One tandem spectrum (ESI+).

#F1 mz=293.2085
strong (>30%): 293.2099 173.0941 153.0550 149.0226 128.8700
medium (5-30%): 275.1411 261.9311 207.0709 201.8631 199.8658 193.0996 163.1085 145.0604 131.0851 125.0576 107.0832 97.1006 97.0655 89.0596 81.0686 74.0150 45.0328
Small ions: 97.1006 C7H13+, 97.0655 C6H9O+, 89.0596 C4H9O2+, 45.0328 C2H5O+.

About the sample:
Species: Homo sapiens
Acquired on: 6545 Q-TOF LC/MS
Study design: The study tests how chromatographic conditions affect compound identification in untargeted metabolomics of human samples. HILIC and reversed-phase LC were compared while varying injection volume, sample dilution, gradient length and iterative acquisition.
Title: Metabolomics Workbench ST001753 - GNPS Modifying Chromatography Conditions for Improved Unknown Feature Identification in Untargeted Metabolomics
